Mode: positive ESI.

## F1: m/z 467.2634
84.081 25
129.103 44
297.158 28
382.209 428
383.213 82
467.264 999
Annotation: Tentative composition C24H36N4NaO4+. This scan alone may not settle the call. Eluted at 198 s.

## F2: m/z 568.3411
86.097 59 C5H12N+
98.984 39
104.107 326 C5H14NO+
125.000 41 C2H6O4P+
146.980 47
173.022 49 C3H10O6P+
184.074 999
185.078 97
385.275 83 C25H37O3+
507.250 242
508.245 92
550.330 45 C30H49NO6P+
566.321 51
568.343 257 precursor
Annotation: Probably LPC 22:6, C30H50NO7P, as [M+H]+. Eluted at 377 s.

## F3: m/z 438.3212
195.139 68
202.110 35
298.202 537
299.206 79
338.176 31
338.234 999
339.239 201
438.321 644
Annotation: Candidate ion formulas, none certain: C25H44NO5+ 0.54. Assuming C25H44NO5+: assigned ions: 338.234 C19H32NO4+, 298.202 C16H28NO4+, 195.139 C12H19O2+. Eluted at 273 s.

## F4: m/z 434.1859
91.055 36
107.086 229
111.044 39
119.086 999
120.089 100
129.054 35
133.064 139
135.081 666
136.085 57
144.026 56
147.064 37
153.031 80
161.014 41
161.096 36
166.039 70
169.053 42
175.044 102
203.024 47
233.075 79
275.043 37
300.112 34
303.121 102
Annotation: By mass alone: 135.081 C9H11O+, 119.086 C9H11+, 107.086 C8H11+. Eluted at 344 s.

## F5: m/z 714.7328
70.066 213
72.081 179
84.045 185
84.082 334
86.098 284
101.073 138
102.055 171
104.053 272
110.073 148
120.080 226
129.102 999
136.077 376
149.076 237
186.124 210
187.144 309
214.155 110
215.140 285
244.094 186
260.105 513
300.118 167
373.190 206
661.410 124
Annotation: By mass alone: 129.102 C6H13N2O+, 102.055 C4H8NO2+, 84.045 C4H6NO+, 72.081 C4H10N+, 70.066 C4H8N+. Commonly read as 84.045 (glutamate or glutamine fragment), 70.066 (proline immonium), though other structures fit. Eluted at 237 s.

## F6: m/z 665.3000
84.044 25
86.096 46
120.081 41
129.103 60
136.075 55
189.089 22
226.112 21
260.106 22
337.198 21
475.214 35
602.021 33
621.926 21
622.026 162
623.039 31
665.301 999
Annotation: By mass alone: 129.103 C6H13N2O+, 120.081 C8H10N+, 84.044 C4H6NO+. Commonly read as 120.081 (phenylalanine immonium), 84.044 (glutamate or glutamine fragment), though other structures fit. Eluted at 238 s.

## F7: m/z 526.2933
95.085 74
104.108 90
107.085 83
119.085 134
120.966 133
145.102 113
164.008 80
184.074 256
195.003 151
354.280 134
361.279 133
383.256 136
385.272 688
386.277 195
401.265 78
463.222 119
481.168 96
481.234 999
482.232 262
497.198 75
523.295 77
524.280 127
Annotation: Composition C27H45NO7P+; not identified further. This scan alone may not settle the call. Eluted at 372 s.

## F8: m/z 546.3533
86.097 165 C5H12N+
120.965 73
146.982 999 C2H5NaO4P+
184.074 155
207.999 84 C3H8NNaO6P+
212.059 80
230.069 160
341.306 939 C21H41O3+
342.308 215
381.300 44 C21H42NaO4+
443.252 152
444.260 46
461.267 506 C21H43NaO7P+
462.271 87
487.282 780 C23H45NaO7P+
488.286 204
506.260 53
546.357 401 precursor
Annotation: Probably LPC 18:0, C26H54NO7P, as [M+Na]+. Eluted at 415 s.

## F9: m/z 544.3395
86.097 81 C5H12N+
104.107 318 C5H14NO+
125.000 58 C2H6O4P+
146.983 38
184.074 999
185.075 41
258.111 32
361.271 47
483.249 165
484.249 54
485.203 30
505.230 37
526.333 36
544.340 174 precursor
Annotation: Probably LPC 20:4, C28H50NO7P, as [M+H]+. Eluted at 375 s.

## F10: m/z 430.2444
81.070 38
99.042 40
102.091 63 C5H12NO+
115.039 95 C5H7O3+ (*C(=O)CCC(=O)OC)
123.117 197 C9H15+
159.066 306 C7H11O4+ (*CCOC(=O)CCC(=O)OC)
160.069 32
176.092 34
202.105 35
216.124 999 C10H18NO4+
217.128 123
242.139 65 C12H20NO4+
430.244 107 precursor
Annotation: [M+H]+ of C21H35NO8, probably COC(=O)CCC(=O)OCCN1C(C)(C)CC(OC(=O)CCC(=O)OC)CC1(C)C. Likely class: Carboxylic acids and derivatives. Eluted at 203 s.
Chance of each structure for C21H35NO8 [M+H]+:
  COC(=O)CCC(=O)OCCN1C(C)(C)CC(OC(=O)CCC(=O)OC)CC1(C)C: 78%
  something else: 22%

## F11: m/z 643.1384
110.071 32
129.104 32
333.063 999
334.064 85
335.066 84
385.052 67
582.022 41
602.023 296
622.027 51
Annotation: Tentative composition C24H28N8NaO8S2+. Eluted at 235 s.

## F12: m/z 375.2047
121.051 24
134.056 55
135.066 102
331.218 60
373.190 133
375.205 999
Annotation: Composition C22H28N2NaO2+; not identified further. Another ion of the same compound would help confirm this. Eluted at 280 s.

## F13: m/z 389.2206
229.111 39 C14H15NO2+•
230.118 49 C14H16NO2+
387.202 23
389.220 999 precursor
Annotation: Tentative composition C23H30N2NaO2+. This scan alone may not settle the call. Eluted at 321 s.

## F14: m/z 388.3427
88.076 66 C4H10NO+
114.091 67 C6H12NO+
132.102 840 C6H14NO2+
133.105 61
150.113 79 C6H16NO3+
283.264 999 C18H35O2+
284.267 170
388.343 262 precursor
Annotation: [M+H]+ of C22H45NO4; probably 2-[bis(2-hydroxyethyl)amino]ethyl hexadecanoate, CCCCCCCCCCCCCCCC(=O)OCCN(CCO)CCO or a near isomer. Likely class: Fatty Acyls. Eluted at 400 s.
Chance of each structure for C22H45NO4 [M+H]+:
  2-[bis(2-hydroxyethyl)amino]ethyl hexadecanoate, CCCCCCCCCCCCCCCC(=O)OCCN(CCO)CCO: 71%
  something else: 29%

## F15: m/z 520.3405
86.097 79 C5H12N+
104.108 208 C5H14NO+
125.000 56 C2H6O4P+
146.983 184
184.074 999
185.078 64
258.110 32
313.275 159 C19H37O3+
314.280 31
337.273 64
339.290 42 C21H39O3+
459.251 98
460.252 51
502.329 32
518.324 49
520.338 162 precursor
Annotation: A weak lead: LPC 18:2, C26H50NO7P, [M+H]+. Eluted at 379 s.

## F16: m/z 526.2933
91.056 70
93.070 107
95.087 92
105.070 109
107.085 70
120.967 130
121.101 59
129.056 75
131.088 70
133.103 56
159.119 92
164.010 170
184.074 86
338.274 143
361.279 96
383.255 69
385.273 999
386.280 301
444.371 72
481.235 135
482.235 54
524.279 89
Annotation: Composition C27H45NO7P+; not identified further. Eluted at 368 s.

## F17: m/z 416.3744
85.030 34
297.279 999 C19H37O2+
298.284 230
416.372 100 precursor
Annotation: Tentative composition C24H50NO4+. Eluted at 422 s.

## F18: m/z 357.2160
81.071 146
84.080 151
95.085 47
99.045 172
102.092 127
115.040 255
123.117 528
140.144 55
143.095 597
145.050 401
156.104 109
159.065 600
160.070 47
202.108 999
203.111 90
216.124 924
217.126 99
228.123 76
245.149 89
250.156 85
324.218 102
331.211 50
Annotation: Reads as magnesium adduct ion (MgC17H34N2O2Cl+). Eluted at 208 s.

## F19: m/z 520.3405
104.108 189 C5H14NO+
124.999 61 C2H6O4P+
146.982 360
184.074 999
265.253 41 C18H33O+
313.276 430
314.277 142
337.273 143
338.277 38
339.290 505 C21H39O3+
459.249 244
460.261 38
518.326 65
520.340 204 precursor
Annotation: A weak lead: LPC 18:2, C26H50NO7P, [M+H]+. Eluted at 380 s.

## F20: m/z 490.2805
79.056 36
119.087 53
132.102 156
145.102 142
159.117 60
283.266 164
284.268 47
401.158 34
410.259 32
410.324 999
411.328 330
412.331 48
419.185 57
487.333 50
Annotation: Likely formula C22H45NO7S ([M+Na]+, ion C22H45NNaO7S+). Eluted at 415 s.

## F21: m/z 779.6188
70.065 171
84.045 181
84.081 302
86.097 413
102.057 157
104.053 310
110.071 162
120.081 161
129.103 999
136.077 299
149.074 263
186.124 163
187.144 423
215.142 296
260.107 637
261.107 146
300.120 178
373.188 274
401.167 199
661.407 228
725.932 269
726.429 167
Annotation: By mass alone: 129.103 C6H13N2O+, 120.081 C8H10N+, 110.071 C5H8N3+, 86.097 C5H12N+, 84.081 C5H10N+, 84.045 C4H6NO+, 70.065 C4H8N+. Commonly read as 120.081 (phenylalanine immonium), 110.071 (histidine immonium), 86.097 (leucine or isoleucine immonium), though other structures fit. Eluted at 235 s.

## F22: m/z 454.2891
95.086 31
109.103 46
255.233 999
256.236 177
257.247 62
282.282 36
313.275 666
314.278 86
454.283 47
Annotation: Candidate ion formulas, none certain: C21H41N3NaO6+ 0.11. Eluted at 375 s.

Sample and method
Source: Mus musculus
MS platform: impact
Preparation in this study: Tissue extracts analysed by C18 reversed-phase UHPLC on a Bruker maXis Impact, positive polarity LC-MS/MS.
Method: C18 RP-UHPLC positive maXis Impact
Material: vagina
